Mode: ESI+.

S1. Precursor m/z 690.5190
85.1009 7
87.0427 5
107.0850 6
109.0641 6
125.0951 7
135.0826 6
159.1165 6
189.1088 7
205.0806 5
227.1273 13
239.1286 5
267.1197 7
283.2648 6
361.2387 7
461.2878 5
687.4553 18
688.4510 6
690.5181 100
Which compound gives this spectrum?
Low-mass fragments fit 159.1165 C12H15+, 107.0850 C8H11+, 85.1009 C6H13+. Formula: undetermined. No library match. Eluted at 504 s.

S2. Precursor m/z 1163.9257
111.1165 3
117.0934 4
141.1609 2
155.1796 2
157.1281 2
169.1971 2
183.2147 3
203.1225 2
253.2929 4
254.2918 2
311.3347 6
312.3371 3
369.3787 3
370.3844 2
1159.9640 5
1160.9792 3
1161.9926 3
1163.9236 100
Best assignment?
Low-mass fragments fit 155.1796 C11H23+, 111.1165 C8H15+. Formula: undetermined. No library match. Eluted at 596 s.

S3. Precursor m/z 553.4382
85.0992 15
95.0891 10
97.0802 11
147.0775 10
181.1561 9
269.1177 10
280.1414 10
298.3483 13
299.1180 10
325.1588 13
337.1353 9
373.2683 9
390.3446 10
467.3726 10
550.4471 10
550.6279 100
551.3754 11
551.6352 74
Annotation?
Formula: undetermined. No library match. Eluted at 551 s.

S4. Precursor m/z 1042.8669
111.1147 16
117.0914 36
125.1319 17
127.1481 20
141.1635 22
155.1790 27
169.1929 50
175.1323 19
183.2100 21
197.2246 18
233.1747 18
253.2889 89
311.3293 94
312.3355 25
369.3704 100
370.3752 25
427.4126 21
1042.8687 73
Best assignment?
Likely formula C57H116O14 ([M+NH4]+, ion C57H120NO14+). Eluted at 514 s.
Peak formulas, by exact mass: 1042.8687 C57H120NO14+ precursor; 427.4126 C27H55O3+; 311.3293 C21H43O+; 253.2889 C18H37+; 233.1747 C12H25O4+; 183.2100 C13H27+; 175.1323 C9H19O3+; 155.1790 C11H23+; 141.1635 C10H21+; 127.1481 C9H19+; 125.1319 C9H17+; 117.0914 C6H13O2+
Chance of each structure for C57H116O14 [M+NH4]+: 0.13 CCCCCCCCCCCCCCCCCCOCC(C)OCC(C)OCC(C)OCC(C)OCC(C)OCC(C)OCC(C)OCC(C)OCC(C)OCC(C)OCC(C)OCC(C)OCC(C)O (in silico); 0.03 CCCCCCCCCCCCCCCCCCOC(C)COC(C)COC(C)COC(C)COC(C)COC(C)COC(C)COC(C)COC(C)COC(C)COC(C)COC(C)COC(C)CO (in silico); 0.84 not listed

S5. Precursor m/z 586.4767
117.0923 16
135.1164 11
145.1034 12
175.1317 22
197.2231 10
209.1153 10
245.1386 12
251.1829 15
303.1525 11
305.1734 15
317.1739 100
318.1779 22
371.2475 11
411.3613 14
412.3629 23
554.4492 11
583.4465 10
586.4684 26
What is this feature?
Neutral losses: CH4O to 554.4492. Low-mass fragments fit 135.1164 C10H15+. Formula: undetermined. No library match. Eluted at 529 s.

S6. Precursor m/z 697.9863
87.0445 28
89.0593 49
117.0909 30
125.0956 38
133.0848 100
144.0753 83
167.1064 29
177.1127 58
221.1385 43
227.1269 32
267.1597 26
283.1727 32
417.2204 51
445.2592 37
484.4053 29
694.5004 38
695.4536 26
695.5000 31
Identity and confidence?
Low-mass fragments fit 89.0593 C4H9O2+, 87.0445 C4H7O2+. Often a marker: 89.0593 (polyethylene glycol unit); isomers are possible. Formula: undetermined. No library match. Eluted at 517 s.

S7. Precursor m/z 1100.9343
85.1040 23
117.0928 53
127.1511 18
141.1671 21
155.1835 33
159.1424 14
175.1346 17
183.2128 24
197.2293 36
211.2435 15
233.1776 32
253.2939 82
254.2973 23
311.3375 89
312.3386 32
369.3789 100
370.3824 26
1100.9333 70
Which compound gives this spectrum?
Formula: undetermined. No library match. Eluted at 571 s.

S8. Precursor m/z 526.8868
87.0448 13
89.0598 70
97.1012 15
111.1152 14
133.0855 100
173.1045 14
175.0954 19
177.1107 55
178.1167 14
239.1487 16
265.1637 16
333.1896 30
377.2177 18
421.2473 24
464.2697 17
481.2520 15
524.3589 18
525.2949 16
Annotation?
Low-mass fragments fit 97.1012 C7H13+, 89.0598 C4H9O2+, 87.0448 C4H7O2+. Often a marker: 89.0598 (polyethylene glycol unit); isomers are possible. Formula: undetermined. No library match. Eluted at 457 s.

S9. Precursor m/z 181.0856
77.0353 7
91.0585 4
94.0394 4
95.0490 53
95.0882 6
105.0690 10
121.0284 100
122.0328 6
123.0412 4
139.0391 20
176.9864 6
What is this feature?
Tentative composition C10H13O3+. The call may need more than this one scan. Eluted at 250 s.
Peak formulas, by exact mass: 139.0391 C7H7O3+; 121.0284 C7H5O2+; 105.0690 C8H9+; 95.0490 C6H7O+
Chance of each structure for C10H12O3 [M+H]+: 0.30 Isopropylparaben, CC(C)OC(=O)c1ccc(O)cc1; 0.20 Propylparaben, CCCOC(=O)c1ccc(O)cc1; 0.50 not listed

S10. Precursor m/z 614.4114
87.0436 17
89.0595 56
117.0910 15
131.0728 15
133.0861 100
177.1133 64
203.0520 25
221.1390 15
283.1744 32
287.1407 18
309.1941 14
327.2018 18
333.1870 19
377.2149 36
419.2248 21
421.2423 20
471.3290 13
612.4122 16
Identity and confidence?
Tentative composition C29H60NO12+. Eluted at 440 s.
Peak formulas, by exact mass: 471.3290 C26H47O7+; 333.1870 C23H25O2+; 327.2018 C14H31O8+; 309.1941 C17H27NO4+•; 283.1744 C12H27O7+; 221.1390 C10H21O5+; 177.1133 C8H17O4+; 133.0861 C6H13O3+; 131.0728 C9H9N+•; 117.0910 C6H13O2+; 89.0595 C4H9O2+; 87.0436 C4H7O2+

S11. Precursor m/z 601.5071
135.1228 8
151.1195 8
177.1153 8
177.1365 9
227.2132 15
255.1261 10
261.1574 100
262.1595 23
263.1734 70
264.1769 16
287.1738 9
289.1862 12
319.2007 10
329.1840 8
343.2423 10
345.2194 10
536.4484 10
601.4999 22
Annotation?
Formula: undetermined. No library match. Eluted at 581 s.

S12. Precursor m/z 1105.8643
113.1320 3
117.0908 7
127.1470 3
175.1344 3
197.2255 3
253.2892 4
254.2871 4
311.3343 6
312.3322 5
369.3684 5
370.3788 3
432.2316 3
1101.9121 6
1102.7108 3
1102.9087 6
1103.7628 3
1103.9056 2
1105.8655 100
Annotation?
Tentative composition C60H122NaO15+. This ion alone may not settle the call. Eluted at 536 s.

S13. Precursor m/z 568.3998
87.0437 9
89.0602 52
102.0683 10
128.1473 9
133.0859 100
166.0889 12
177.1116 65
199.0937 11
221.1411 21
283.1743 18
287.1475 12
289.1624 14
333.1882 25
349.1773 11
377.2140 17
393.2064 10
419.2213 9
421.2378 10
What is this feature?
Low-mass fragments fit 89.0602 C4H9O2+, 87.0437 C4H7O2+. Often a marker: 89.0602 (polyethylene glycol unit); isomers are possible. Formula: undetermined. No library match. Eluted at 443 s.

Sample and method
Sample origin: Homo sapiens
Mass spectrometer: maXis
Side: Right
Extract: methanol 100%
Method: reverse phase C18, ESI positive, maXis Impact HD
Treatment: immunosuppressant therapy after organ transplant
Clinical group: transplant recipients, chronic illness
Time: clinic visit
Material: hand skin swab
Study: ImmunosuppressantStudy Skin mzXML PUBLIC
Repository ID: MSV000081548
